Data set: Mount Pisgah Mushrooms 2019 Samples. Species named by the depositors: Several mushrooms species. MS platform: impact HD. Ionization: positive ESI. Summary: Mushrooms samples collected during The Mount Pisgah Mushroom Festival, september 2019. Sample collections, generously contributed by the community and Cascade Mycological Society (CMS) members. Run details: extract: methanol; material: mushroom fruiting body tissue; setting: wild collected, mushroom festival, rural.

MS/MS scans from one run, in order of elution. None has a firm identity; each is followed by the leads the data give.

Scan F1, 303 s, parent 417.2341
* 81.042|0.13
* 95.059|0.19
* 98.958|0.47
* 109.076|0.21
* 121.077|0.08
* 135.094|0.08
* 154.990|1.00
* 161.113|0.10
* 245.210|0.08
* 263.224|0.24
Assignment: Small ions: 109.076 C6H9N2+. No confident formula. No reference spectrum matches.

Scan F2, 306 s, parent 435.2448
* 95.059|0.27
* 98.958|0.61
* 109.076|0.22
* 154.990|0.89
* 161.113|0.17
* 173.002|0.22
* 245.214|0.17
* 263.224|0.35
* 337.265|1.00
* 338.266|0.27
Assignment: Small ions: 109.076 C6H9N2+. No confident formula. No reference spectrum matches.

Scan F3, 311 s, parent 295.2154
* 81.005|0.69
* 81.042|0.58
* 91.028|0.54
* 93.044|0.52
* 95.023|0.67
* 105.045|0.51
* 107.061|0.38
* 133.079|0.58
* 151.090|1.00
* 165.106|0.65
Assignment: Small ions: 105.045 C6H5N2+. No confident formula. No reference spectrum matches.

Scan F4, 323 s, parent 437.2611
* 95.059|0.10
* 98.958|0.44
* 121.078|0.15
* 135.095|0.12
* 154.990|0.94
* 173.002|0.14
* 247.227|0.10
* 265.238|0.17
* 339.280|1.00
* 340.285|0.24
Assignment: No confident formula. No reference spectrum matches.

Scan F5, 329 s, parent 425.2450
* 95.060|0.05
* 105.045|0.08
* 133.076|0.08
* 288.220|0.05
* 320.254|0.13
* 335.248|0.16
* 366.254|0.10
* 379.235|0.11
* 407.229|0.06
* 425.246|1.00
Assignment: Tentative composition C25H33N2O4+. This scan alone may not settle the call.

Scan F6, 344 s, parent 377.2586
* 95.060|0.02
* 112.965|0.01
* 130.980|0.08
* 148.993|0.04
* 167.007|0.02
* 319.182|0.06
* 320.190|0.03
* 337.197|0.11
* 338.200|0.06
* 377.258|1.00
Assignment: Small ions: 95.060 C5H7N2+. No confident formula. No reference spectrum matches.

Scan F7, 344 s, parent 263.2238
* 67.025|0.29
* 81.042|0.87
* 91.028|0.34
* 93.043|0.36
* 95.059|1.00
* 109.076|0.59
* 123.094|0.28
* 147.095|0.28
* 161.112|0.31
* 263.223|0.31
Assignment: Tentative composition C14H31O4+. May be an in-source fragment. Much of the strong signal is not assigned to this ion.

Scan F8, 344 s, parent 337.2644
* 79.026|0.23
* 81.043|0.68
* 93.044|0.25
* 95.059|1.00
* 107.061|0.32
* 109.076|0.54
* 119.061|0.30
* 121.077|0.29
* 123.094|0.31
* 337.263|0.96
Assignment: Tentative composition C21H38OP+. May be an in-source fragment. Much of the strong signal is not assigned to this ion.

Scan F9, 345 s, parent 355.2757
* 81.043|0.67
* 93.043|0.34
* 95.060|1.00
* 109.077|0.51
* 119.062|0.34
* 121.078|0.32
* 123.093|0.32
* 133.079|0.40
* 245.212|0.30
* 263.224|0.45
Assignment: Small ions: 109.077 C6H9N2+, 95.060 C5H7N2+. No confident formula. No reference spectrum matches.

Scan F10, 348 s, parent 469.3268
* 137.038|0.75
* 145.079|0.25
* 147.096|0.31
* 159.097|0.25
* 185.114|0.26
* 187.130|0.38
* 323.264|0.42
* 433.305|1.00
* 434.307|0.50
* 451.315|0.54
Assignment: Precursor loses H2O to 451.315, 2 H2O to 433.305. No confident formula. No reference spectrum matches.

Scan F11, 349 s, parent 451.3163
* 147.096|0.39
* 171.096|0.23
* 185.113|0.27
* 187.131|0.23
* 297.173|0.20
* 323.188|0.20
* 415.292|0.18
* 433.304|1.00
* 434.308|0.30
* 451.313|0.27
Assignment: Precursor loses H2O to 433.304. No confident formula. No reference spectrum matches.

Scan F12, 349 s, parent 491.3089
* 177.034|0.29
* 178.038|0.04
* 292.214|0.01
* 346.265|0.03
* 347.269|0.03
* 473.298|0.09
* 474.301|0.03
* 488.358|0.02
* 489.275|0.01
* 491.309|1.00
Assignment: Precursor loses H2O to 473.298. Candidate ion formulas, none certain: C25H44N2NaO6+ (62% of fragment height). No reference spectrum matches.

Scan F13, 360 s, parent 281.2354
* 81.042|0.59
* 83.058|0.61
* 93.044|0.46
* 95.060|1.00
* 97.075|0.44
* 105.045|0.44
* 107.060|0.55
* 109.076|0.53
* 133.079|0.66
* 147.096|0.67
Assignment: Small ions: 109.076 C6H9N2+, 107.060 C6H7N2+. No confident formula. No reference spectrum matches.

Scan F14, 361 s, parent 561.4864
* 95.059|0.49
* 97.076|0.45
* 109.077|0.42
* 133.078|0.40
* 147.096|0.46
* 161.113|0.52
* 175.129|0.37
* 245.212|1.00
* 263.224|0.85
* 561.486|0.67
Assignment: Small ions: 109.077 C6H9N2+, 97.076 C5H9N2+. No confident formula. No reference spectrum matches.

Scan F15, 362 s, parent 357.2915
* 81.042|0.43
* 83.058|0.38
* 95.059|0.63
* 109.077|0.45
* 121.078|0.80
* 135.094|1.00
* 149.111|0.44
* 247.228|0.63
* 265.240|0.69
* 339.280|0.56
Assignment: Precursor loses H2O to 339.280. Small ions: 109.077 C6H9N2+. No confident formula. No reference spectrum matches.

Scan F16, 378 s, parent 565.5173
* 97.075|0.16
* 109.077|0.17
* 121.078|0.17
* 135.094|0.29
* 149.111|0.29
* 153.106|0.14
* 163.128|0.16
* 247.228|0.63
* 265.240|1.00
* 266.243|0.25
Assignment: Small ions: 109.077 C6H9N2+. No confident formula. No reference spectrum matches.

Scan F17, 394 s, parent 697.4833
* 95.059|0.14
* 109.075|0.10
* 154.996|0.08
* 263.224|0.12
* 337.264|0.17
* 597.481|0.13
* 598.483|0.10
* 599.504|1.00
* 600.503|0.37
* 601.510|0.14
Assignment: Probably PA 36:4, C39H69O8P, as [M+H]+. This scan alone may not settle the call. Confidence 0.81.
Peak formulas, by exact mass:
- 599.504 C39H67O4+ loss of H3PO4

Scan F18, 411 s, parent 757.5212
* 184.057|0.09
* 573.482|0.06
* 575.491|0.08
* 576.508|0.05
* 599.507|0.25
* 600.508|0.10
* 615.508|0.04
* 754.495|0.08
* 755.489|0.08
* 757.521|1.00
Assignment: Tentative composition C41H75NO9P+. The selected precursor is its M+1 isotope peak. Confidence 0.54.

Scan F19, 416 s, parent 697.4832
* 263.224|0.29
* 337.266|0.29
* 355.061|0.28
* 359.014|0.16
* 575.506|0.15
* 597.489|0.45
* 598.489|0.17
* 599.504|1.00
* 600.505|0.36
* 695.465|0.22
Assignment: Ion C39H70O8P+, likely [M+H]+ of C39H69O8P; structure open. Class: Glycerophospholipids. Confidence 0.90.
Peak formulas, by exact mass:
- 599.504 C39H67O4+ loss of H3PO4
- 597.489 C39H65O4+ loss of H5O4P
- 575.506 C37H67O4+ loss of C2H3O4P

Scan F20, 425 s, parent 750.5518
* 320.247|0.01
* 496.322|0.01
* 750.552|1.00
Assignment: Ion C41H77NNaO9+, likely [M+Na]+ of C41H77NO9; structure open. Class: Sphingolipids. Confidence 0.87.
Peak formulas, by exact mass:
- 750.552 C41H77NNaO9+ (precursor)
- 496.322 C25H47NNaO7+

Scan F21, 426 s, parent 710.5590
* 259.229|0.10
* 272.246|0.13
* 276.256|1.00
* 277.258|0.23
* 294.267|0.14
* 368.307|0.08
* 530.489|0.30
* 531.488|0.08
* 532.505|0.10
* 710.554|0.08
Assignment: Tentative composition C41H76NO8+. This scan alone may not settle the call. Much of the strong signal is not assigned to this ion.

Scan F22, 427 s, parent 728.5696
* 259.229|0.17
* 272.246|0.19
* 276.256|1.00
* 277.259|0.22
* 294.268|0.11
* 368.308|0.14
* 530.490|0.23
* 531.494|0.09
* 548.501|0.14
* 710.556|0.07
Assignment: Tentative composition C41H78NO9+. This scan alone may not settle the call.

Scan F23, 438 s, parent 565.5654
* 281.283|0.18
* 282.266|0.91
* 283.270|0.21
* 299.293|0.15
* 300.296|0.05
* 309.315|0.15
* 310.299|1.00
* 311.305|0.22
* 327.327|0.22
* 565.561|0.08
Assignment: Candidate ion formulas, none certain: C36H73N2O2+ (74% of fragment height). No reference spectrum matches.

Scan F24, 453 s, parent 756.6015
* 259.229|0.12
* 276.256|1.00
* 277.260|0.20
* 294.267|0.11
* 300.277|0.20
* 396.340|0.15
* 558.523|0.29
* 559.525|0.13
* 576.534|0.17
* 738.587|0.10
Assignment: Tentative composition C43H82NO9+. This scan alone may not settle the call. Much of the strong signal is not assigned to this ion.

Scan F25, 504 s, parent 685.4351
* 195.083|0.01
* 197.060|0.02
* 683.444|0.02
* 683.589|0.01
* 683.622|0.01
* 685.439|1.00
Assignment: Tentative composition C42H63NaO4P+. Another ion of the same compound would help confirm this.

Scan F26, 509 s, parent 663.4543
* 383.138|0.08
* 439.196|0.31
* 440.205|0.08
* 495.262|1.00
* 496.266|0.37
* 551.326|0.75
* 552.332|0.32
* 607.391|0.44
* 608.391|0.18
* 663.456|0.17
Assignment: Tentative composition C42H64O4P+. Another ion of the same compound would help confirm this.

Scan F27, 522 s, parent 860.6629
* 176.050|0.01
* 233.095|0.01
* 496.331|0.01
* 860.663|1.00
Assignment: A weak lead: HexCer 43:3;O3, C49H91NO9, [M+Na]+. Another ion of the same compound would help confirm this. Confidence 0.68.
Peak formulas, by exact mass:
- 860.663 C49H91NNaO9+ (precursor)
- 233.095 C17H13O+

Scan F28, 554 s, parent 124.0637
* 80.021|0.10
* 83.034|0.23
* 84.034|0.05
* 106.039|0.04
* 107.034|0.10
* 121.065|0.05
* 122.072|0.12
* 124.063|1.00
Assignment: No confident formula. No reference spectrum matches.

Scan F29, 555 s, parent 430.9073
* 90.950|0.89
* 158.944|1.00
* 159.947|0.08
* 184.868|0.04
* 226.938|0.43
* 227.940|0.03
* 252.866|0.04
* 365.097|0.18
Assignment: Reads as inorganic or metal-containing ion. Confidence 0.80.

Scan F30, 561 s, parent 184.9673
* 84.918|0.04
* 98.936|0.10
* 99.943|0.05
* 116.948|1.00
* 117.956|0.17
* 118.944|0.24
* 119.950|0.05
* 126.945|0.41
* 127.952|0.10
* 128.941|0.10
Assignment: Reads as inorganic or metal-containing ion. Confidence 0.80.

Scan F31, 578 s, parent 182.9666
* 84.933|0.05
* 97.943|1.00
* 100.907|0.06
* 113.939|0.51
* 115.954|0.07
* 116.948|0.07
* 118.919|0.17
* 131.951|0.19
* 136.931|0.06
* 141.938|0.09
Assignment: Reads as inorganic or metal-containing ion. Confidence 0.80.
